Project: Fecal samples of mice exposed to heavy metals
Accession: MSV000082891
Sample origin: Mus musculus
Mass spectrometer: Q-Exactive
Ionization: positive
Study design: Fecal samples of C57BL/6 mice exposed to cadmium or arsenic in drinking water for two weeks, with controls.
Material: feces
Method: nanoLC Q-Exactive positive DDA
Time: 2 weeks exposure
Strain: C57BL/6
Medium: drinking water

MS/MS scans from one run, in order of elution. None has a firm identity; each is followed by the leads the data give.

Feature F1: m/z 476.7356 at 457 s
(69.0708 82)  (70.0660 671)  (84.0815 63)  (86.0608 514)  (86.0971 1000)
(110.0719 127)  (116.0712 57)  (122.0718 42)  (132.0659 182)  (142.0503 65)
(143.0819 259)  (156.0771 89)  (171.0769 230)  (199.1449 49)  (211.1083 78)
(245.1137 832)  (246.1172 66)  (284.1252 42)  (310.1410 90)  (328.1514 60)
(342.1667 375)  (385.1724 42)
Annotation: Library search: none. No formula scored well. Low-mass fragments fit 171.0769 C7H11N2O3+, 156.0771 C6H10N3O2+, 143.0819 C6H11N2O2+, 142.0503 C6H8NO3+, 132.0659 C5H10NO3+, 116.0712 C5H10NO2+, 86.0971 C5H12N+, 86.0608 C4H8NO+, 84.0815 C5H10N+, 70.0660 C4H8N+, 69.0708 C5H9+. Often a marker: 86.0971 (leucine or isoleucine immonium), 70.0660 (proline immonium); isomers are possible.

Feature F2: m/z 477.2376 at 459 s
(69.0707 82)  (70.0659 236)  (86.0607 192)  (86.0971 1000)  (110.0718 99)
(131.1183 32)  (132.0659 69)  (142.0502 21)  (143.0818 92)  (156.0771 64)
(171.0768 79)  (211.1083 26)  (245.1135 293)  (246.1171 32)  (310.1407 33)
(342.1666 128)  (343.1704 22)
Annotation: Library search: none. No formula scored well. Low-mass fragments fit 171.0768 C7H11N2O3+, 156.0771 C6H10N3O2+, 143.0818 C6H11N2O2+, 132.0659 C5H10NO3+, 86.0971 C5H12N+, 86.0607 C4H8NO+, 70.0659 C4H8N+, 69.0707 C5H9+. Often a marker: 86.0971 (leucine or isoleucine immonium), 70.0659 (proline immonium); isomers are possible.

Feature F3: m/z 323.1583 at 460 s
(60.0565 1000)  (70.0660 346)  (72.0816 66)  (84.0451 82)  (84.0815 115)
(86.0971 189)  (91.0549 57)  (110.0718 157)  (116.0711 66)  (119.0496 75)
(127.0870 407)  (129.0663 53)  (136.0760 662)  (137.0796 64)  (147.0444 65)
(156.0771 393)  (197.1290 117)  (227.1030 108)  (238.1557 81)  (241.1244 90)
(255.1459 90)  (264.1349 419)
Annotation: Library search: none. No formula scored well. Low-mass fragments fit 156.0771 C6H10N3O2+, 129.0663 C5H9N2O2+, 116.0711 C5H10NO2+, 91.0549 C7H7+, 86.0971 C5H12N+, 84.0815 C5H10N+, 84.0451 C4H6NO+, 72.0816 C4H10N+, 70.0660 C4H8N+. Often a marker: 86.0971 (leucine or isoleucine immonium), 70.0660 (proline immonium); isomers are possible.

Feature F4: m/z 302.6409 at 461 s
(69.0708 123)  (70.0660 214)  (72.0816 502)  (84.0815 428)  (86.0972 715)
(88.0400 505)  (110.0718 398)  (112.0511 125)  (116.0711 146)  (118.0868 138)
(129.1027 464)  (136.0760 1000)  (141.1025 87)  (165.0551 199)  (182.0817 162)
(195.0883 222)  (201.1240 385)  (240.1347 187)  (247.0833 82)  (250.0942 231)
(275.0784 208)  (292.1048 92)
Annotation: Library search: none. No formula scored well. Low-mass fragments fit 88.0400 C3H6NO2+, 86.0972 C5H12N+, 84.0815 C5H10N+, 72.0816 C4H10N+, 70.0660 C4H8N+, 69.0708 C5H9+. Often a marker: 86.0972 (leucine or isoleucine immonium), 84.0815 (lysine or pipecolate immonium), 70.0660 (proline immonium); isomers are possible.

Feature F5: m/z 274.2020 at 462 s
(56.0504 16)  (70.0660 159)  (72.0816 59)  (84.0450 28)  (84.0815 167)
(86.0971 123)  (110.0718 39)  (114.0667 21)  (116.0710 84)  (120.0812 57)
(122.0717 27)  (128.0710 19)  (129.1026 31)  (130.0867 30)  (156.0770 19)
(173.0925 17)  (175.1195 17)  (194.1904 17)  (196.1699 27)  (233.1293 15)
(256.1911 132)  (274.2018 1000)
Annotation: Likely formula C14H27NO4 ([M+H]+, ion C14H28NO4+). Confidence 0.81.
Possible structures for C14H27NO4 [M+H]+ (probability): 0.11 2-(nonylamino)pentanedioic acid, CCCCCCCCCNC(CCC(=O)O)C(=O)O; 0.89 something else
Assigned peaks: 274.2018 C14H28NO4+ precursor; 256.1911 C14H26NO3+ (H2O lost); 196.1699 C12H22NO+ (C2H6O3 lost); 194.1904 C13H24N+ (CH4O4 lost); 130.0867 C6H12NO2+; 128.0710 C6H10NO2+; 120.0812 C8H10N+; 116.0710 C5H10NO2+; 86.0971 C5H12N+; 84.0815 C5H10N+; 84.0450 C4H6NO+; 72.0816 C4H10N+; 70.0660 C4H8N+; 56.0504 C3H6N+

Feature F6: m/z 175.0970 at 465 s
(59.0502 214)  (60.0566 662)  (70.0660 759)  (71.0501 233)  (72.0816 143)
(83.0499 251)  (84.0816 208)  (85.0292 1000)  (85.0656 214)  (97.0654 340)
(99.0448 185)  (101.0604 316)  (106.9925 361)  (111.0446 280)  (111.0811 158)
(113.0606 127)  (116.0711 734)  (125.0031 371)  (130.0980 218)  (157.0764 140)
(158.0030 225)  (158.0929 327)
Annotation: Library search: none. No formula scored well. Mass differences fit CH2O2 + H2O to 111.0811. Low-mass fragments fit 158.0929 C6H12N3O2+, 116.0711 C5H10NO2+, 113.0606 C6H9O2+, 111.0811 C7H11O+, 101.0604 C5H9O2+, 99.0448 C5H7O2+, 97.0654 C6H9O+, 85.0656 C5H9O+, 85.0292 C4H5O2+, 84.0816 C5H10N+, 83.0499 C5H7O+, 72.0816 C4H10N+, 71.0501 C4H7O+, 70.0660 C4H8N+, 59.0502 C3H7O+. Often a marker: 84.0816 (lysine or pipecolate immonium), 70.0660 (proline immonium); isomers are possible.

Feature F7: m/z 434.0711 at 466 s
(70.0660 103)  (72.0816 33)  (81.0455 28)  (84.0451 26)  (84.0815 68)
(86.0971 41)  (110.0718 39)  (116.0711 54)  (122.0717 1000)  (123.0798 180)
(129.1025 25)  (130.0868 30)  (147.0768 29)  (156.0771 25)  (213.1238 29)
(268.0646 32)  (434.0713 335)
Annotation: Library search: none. Formula candidates: C13H17N5O10P+ (score 0.57, explains 100%). The first would be C13H16N5O10P as [M+H]+. Under C13H17N5O10P+: main product ions: 122.0717 C6H8N3+, 116.0711 C5H10NO2+, 86.0971 C5H12N+, 84.0815 C5H10N+, 70.0660 C4H8N+.

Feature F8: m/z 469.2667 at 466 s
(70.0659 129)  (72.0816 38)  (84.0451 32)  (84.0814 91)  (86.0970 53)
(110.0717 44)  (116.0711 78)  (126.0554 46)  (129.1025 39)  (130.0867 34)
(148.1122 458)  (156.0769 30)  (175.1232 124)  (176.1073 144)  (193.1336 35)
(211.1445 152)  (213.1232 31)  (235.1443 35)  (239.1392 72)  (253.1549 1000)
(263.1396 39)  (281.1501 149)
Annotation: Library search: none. Formula candidates: C22H37N4O7+ (score 0.10, explains 100%). Low-mass fragments fit 148.1122 C10H14N+, 116.0711 C5H10NO2+, 86.0970 C5H12N+, 84.0814 C5H10N+, 70.0659 C4H8N+.
